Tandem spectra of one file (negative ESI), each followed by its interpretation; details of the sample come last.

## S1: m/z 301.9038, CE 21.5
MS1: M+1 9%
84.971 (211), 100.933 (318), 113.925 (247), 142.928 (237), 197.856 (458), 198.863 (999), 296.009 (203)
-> Likely inorganic or metal-containing ion. It comes off at 0.5 min.

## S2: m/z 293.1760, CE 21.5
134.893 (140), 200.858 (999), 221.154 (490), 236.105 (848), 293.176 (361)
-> Ion C17H25O4-, likely [M-H]- of C17H26O4; structure open. The spectrum may be mixed. It comes off at 0.5 min.

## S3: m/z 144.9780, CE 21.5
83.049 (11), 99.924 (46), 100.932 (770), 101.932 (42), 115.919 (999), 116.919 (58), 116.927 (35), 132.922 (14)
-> Likely inorganic or metal-containing ion. The spectrum may be mixed. It comes off at 0.5 min.

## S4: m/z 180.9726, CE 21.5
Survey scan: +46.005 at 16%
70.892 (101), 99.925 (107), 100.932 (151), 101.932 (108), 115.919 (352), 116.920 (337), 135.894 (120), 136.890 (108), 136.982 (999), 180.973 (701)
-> Likely inorganic or metal-containing ion. It comes off at 0.5 min.

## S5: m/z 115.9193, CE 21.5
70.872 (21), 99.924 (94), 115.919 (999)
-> Likely inorganic or metal-containing ion. A better scan would help confirm this. It comes off at 0.5 min.

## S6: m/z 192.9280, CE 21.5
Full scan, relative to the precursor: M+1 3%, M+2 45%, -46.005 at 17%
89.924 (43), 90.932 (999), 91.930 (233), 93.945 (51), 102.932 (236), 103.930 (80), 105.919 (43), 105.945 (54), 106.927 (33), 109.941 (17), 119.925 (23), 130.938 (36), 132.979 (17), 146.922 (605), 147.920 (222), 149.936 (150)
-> Likely inorganic or metal-containing ion. It comes off at 0.6 min.

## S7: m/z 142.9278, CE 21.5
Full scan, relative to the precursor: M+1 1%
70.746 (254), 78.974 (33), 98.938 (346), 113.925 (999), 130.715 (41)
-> Likely inorganic or metal-containing ion. A better scan would help confirm this. It comes off at 0.6 min.

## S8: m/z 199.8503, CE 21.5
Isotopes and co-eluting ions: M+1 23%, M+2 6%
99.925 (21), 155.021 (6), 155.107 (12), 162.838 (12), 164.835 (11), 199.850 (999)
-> Likely inorganic or metal-containing ion. It comes off at 0.6 min.

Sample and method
Species: Solanum lycopersicum
Instrument: Thermo Q Exactive Plus Orbitrap
This injection: strain: Moneymaker; material: roots; method: C30 reversed phase, negative mode; treatment: control (no waterlogging); extract: isopropanol/chloroform/methanol lipid extraction; chromatography: Reversed phase; Thermo Accucore C30 (150 x 2.1mm,2.6um)
Study: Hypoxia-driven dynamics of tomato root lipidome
